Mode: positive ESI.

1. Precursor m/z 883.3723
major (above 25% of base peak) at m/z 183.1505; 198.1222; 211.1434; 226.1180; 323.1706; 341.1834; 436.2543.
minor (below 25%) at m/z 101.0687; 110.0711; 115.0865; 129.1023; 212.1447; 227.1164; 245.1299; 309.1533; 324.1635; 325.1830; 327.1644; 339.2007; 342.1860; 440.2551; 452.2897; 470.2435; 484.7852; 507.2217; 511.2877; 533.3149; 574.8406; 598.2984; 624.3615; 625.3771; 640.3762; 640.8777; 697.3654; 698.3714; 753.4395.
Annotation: Small ions: 129.1023 C6H13N2O+, 115.0865 C5H11N2O+, 110.0711 C5H8N3+. Retention 5.1 min.

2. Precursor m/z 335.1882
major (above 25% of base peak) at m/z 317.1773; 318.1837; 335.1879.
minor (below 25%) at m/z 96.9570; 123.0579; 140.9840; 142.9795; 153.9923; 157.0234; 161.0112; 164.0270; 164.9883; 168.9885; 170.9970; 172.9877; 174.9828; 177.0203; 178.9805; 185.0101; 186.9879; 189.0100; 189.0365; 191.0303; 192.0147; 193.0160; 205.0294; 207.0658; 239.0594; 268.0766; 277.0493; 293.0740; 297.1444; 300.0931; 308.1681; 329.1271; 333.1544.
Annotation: Neutral losses: H2O to 317.1773. Retention 7.7 min.

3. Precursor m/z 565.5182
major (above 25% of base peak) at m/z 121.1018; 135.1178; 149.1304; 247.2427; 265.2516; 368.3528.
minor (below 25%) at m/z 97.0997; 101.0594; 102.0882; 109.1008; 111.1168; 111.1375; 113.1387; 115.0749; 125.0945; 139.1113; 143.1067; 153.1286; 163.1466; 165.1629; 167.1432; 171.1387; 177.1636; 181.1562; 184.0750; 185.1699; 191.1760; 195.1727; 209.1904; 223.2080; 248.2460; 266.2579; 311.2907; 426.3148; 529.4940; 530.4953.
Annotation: Ion formula C36H69O4+; adduct and structure open. This scan alone may not settle the call. Retention 8.6 min.

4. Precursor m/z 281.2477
major (above 25% of base peak) at m/z 91.0542 [C7H7+]; 93.0696 [C7H9+]; 95.0859 [C7H11+]; 105.0711; 107.0854 [C8H11+]; 109.1017 [C8H13+]; 119.0851 [C9H11+]; 121.1012 [C9H13+]; 123.0826; 123.1153; 133.1018 [C10H13+]; 135.1160 [C10H15+]; 147.1168 [C11H15+]; 149.1323 [C11H17+]; 161.1314.
minor (below 25%) at m/z 79.0522; 81.0718; 82.0775; 97.0629; 97.1024; 109.0671; 111.0803 [C7H11O+]; 120.0892; 122.1019; 126.0579; 137.0970 [C9H13O+]; 148.1213; 151.1114 [C10H15O+]; 175.1482; 179.1430 [C12H19O+]; 189.1607; 190.1682; 193.1568; 219.2155; 245.2284; 246.2305.
Annotation: Ion formula C18H33O2+; adduct and structure open. This scan alone may not settle the call. (p = 0.98). Retention 8.1 min.

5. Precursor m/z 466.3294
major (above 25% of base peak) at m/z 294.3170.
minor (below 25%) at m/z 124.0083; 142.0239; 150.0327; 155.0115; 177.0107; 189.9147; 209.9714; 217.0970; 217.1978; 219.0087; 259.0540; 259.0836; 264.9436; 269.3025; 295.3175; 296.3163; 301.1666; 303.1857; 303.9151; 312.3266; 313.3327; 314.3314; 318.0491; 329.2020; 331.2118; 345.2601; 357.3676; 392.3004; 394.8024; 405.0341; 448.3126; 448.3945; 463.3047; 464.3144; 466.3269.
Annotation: Ion formula C23H49NO6P+; adduct and structure open. This scan alone may not settle the call. Retention 7.3 min.

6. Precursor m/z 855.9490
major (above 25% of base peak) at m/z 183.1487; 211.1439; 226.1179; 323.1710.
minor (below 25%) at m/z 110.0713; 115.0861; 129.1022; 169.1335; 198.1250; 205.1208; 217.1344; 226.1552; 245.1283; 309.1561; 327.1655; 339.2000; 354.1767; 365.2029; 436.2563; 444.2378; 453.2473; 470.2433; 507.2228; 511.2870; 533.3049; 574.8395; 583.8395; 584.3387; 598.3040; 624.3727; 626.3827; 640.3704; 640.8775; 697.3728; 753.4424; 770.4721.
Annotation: Small ions: 169.1335 C9H17N2O+, 129.1022 C6H13N2O+, 110.0713 C5H8N3+. Often a marker: 110.0713 (histidine immonium); isomers are possible. Retention 5.1 min.

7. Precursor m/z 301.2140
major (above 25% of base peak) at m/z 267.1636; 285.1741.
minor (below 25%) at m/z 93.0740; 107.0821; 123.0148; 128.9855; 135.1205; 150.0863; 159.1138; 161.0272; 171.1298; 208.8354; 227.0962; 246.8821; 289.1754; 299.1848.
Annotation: Tentative composition C18H30NaO2+. This scan alone may not settle the call. Some main peaks are unassigned, so the spectrum may be mixed. Retention 7.7 min.

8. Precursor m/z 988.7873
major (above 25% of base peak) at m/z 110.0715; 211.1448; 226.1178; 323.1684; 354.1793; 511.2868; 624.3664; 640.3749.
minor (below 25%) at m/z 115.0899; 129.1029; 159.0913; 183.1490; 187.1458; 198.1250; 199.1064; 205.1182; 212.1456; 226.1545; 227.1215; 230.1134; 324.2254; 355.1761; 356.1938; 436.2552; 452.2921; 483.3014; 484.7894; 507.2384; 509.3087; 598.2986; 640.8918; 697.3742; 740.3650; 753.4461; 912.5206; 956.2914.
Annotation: Small ions: 159.0913 C10H11N2+, 129.1029 C6H13N2O+, 110.0715 C5H8N3+. Often a marker: 110.0715 (histidine immonium); isomers are possible. Retention 5.5 min.

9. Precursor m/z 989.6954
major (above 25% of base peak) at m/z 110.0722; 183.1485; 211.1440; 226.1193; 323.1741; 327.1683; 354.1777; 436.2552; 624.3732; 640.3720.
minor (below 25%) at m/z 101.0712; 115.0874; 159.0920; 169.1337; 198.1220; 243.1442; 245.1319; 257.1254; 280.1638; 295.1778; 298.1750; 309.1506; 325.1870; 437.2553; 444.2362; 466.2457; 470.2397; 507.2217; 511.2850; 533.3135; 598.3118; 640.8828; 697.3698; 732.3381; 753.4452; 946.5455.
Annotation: Small ions: 169.1337 C9H17N2O+, 159.0920 C10H11N2+, 101.0712 C4H9N2O+. Retention 5.4 min.

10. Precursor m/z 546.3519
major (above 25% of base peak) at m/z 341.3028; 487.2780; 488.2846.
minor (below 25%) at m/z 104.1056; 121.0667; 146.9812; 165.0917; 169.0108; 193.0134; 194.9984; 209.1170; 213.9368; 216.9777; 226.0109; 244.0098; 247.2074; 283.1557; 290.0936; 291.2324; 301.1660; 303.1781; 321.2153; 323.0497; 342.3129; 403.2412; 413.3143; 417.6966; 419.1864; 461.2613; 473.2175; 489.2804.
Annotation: Tentative composition C26H54NNaO7P+. Retention 7.2 min.

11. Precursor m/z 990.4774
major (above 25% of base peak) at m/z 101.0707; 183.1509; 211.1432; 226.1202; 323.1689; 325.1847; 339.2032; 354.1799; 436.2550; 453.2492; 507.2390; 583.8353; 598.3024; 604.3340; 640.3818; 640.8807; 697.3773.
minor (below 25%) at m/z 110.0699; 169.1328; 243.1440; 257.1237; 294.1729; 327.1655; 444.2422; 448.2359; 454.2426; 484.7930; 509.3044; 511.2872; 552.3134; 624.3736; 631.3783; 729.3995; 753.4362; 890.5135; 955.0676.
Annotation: Small ions: 101.0707 C4H9N2O+. Retention 5.5 min.

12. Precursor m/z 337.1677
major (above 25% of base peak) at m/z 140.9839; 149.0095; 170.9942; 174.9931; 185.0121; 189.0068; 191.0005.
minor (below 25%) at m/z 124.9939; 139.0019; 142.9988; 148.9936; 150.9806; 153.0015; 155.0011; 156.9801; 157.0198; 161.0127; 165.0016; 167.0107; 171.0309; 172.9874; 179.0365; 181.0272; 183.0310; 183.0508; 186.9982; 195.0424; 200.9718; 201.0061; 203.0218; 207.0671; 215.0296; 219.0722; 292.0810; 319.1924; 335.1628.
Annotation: Likely metal adduct ion. This scan alone may not settle the call. (p = 0.70). Retention 8.1 min.

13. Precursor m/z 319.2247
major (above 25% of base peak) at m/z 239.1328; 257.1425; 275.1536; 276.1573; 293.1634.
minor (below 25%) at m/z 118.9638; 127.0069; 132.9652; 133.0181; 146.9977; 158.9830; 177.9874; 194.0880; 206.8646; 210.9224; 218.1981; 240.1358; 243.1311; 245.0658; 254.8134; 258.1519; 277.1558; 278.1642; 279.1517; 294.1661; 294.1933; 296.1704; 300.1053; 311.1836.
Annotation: Tentative composition C18H32NaO3+. Another ion of the same compound would help confirm this. Some main peaks are unassigned, so the spectrum may be mixed. Retention 7.0 min.

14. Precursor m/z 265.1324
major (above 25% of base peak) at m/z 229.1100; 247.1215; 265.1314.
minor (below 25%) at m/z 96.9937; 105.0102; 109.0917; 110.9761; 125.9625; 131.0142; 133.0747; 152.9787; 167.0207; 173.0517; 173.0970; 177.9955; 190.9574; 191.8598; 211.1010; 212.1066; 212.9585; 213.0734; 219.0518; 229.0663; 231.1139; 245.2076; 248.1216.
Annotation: Neutral losses: H2O to 247.1215, 3 H2O to 211.1010. Retention 6.1 min.

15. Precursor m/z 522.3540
major (above 25% of base peak) at m/z 184.0728 [C5H15NO4P+].
minor (below 25%) at m/z 86.0965; 104.1052; 105.1082; 124.9987; 167.9816; 173.0199; 185.0757; 190.0418; 210.9861; 214.8802; 234.0628; 238.1327; 247.2477; 258.1114; 265.2478; 269.9844; 286.9666; 301.1825; 319.1143; 339.2898 [C21H39O3+]; 340.2915; 353.2062; 355.4170; 366.4470; 371.2213; 385.8571; 451.2157; 452.7018; 463.2279; 465.9266; 475.2056; 476.2304; 504.3480; 505.3493; 522.3566 [precursor].
Annotation: Ion formula C26H53NO7P+; adduct and structure open. Likely class: Glycerophospholipids. This scan alone may not settle the call. (p = 0.98). Retention 6.7 min.

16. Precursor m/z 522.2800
major (above 25% of base peak) at m/z 184.0723 [C9H12O4+•]; 461.2033.
minor (below 25%) at m/z 97.0732; 124.9385; 125.0020; 150.9669; 162.1342; 167.9765; 179.9589; 184.1609; 201.9344; 214.9897; 252.0585; 258.1112; 260.0507; 263.2399; 278.2297; 288.1198; 317.1136 [C12H23NaO6P+]; 326.9486; 337.2735 [C21H37O3+]; 340.3303; 345.1041; 349.2119 [C15H35NaO5P+]; 361.2702; 385.2684; 393.4096; 435.0897; 444.9473; 454.4432; 479.2108; 489.7253.
Annotation: Tentative composition C22H46NNaO9P+. Another ion of the same compound would help confirm this. (p = 0.56). Retention 6.3 min.

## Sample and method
Source: Homo sapiens
MS platform: maXis
Run details: material: breast milk; method: positive ESI, C18 RP-UPLC, maXis Impact, 5 uL injection; extract: methanol-water (4:1); clinical group: healthy
Accession: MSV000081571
